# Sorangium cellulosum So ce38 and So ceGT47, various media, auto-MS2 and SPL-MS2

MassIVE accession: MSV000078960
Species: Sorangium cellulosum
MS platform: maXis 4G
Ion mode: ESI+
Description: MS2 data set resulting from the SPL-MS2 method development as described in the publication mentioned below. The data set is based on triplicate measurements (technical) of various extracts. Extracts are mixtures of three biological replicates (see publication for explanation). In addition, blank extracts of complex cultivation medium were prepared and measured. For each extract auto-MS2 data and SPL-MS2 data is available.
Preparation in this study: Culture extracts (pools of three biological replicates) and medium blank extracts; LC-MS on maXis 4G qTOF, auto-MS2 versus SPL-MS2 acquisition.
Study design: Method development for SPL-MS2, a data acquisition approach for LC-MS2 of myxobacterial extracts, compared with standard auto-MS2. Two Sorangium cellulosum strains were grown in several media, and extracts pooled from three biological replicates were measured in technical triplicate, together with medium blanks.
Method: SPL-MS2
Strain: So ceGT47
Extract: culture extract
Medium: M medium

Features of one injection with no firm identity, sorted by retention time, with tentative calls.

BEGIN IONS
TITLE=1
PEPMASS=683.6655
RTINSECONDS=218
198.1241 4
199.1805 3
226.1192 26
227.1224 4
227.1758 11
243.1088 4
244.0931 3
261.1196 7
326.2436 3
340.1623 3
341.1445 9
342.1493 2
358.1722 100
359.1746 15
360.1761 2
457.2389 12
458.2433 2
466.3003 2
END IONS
Formula candidates: C42H87N2O4+ (58% of fragment height). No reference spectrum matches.

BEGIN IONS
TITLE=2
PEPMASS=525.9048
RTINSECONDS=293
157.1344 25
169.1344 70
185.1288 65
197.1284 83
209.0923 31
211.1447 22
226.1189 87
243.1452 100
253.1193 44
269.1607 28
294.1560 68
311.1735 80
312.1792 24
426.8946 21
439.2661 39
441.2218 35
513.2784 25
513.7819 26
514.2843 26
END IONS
Small ions: 169.1344 C9H17N2O+, 157.1344 C8H17N2O+. No confident formula. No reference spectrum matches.

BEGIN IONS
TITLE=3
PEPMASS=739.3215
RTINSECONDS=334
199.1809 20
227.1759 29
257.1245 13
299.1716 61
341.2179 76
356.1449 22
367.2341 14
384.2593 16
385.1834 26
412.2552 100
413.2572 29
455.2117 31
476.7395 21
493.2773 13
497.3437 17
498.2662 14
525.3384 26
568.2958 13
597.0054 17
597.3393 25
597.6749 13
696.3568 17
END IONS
Formula candidates: C30H51N4O17+ (84% of fragment height). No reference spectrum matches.

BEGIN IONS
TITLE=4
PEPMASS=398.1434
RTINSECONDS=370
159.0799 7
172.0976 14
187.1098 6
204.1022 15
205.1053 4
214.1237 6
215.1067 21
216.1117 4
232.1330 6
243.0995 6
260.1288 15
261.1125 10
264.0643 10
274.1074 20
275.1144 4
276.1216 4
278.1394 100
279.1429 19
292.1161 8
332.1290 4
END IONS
Formula candidates: C16H25NNaO9+ (97% of fragment height). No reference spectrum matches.

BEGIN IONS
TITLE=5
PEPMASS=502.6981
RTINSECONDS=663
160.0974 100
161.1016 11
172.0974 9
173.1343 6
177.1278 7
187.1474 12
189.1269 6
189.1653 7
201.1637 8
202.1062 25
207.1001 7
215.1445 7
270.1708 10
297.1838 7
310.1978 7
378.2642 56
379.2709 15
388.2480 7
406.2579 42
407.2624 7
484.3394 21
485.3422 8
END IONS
Small ions: 172.0974 C8H14NO3+, 160.0974 C7H14NO3+. No confident formula. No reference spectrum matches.

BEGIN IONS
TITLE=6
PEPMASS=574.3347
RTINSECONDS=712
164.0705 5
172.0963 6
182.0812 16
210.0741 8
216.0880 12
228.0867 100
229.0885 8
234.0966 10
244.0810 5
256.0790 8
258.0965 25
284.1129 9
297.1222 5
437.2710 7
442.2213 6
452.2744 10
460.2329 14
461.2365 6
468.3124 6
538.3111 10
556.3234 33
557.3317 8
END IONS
Mass differences fit H2O to 556.3234. Formula candidates: C30H49NNaO8+ (100% of fragment height). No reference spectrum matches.

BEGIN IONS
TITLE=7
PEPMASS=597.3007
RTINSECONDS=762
173.0190 5
261.0374 6
263.2361 14 C18H31O+
317.0583 4
335.0717 8 C9H20O11P+
337.2734 100 C21H37O3+
338.2767 19
339.2811 6
END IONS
A weak lead: LPI 18:2, C27H49O12P, [M+H]+.

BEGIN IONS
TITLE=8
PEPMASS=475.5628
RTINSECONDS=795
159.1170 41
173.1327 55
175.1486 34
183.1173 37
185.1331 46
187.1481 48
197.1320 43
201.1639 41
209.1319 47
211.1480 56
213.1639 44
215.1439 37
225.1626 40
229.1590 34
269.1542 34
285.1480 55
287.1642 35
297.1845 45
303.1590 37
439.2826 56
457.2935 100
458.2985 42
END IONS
Small ions: 173.1327 C13H17+, 159.1170 C12H15+. No confident formula. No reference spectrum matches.

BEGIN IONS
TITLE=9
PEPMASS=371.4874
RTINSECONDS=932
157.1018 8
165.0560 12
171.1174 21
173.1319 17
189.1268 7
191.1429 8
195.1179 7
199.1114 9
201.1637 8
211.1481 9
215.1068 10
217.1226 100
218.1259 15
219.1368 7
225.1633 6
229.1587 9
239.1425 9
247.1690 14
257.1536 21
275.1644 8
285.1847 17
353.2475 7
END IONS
Small ions: 171.1174 C13H15+, 157.1018 C12H13+. No confident formula. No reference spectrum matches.

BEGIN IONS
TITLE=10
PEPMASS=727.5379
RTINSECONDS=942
207.2129 4
285.2569 21 C21H33+
286.2649 4
302.2844 19 C21H36N+
344.2949 4
362.3066 5 C23H40NO2+
364.3201 19 C23H42NO2+
365.3248 4
366.2261 3
559.5056 5
568.5057 15
569.5138 5
570.5226 51 C38H68NO2+
571.5268 8
572.5369 4
586.5184 29 C38H68NO3+
587.5220 9
588.5334 100 C38H70NO3+
589.5372 40
590.5431 4
668.4979 3
711.5447 5
END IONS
Likely formula C40H75N2O7P ([M+H]+, ion C40H76N2O7P+).

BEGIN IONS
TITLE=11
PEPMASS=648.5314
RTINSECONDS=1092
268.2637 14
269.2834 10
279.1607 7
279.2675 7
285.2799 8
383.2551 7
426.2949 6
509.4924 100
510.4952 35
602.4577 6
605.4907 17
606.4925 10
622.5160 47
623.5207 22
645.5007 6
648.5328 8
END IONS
Formula candidates: C36H75NO6P+ (87% of fragment height). If C36H75NO6P+: fragments: 622.5160 C34H73NO6P+, 605.4907 C34H70O6P+, 509.4924 C33H65O3+, 426.2949 C20H45NO6P+, 383.2551 C18H40O6P+, 285.2799 C18H37O2+, 279.2675 C19H35O+, 269.2834 C18H37O+, 268.2637 C17H34NO+. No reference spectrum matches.

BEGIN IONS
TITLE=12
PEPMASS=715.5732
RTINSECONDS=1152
302.2849 6 C21H36N+
304.3008 31 C21H38N+
305.3044 7
348.3245 27 C23H42NO+
349.3261 9
556.5428 43 C38H70NO+
557.5479 20
558.5216 6
558.5483 5
572.4977 5
573.5439 7
574.5541 100 C38H72NO2+
575.5588 39
576.5342 14 C37H70NO3+
576.5622 17
622.5147 26 C34H73NO6P+
623.5245 5
655.5156 8 C37H72N2O5P+
697.5665 9 C40H78N2O5P+
698.5720 10
700.5316 8
END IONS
A weak lead: PE-Cer 38:2;O2, C40H79N2O6P, [M+H]+.

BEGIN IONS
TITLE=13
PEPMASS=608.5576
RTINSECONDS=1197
286.2726 10 C17H36NO2+
287.2747 16 C21H35+
304.2996 100 C21H38N+
305.3025 18
322.3088 17 C21H40NO+
323.3135 6
352.3198 5 C22H42NO2+
382.3293 16 C23H44NO3+
572.5400 13 C38H70NO2+
590.5474 5 C38H72NO3+
591.5530 5
END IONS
Likely the lipid Cer 38:2;O3 (C38H73NO4, [M+H]+).
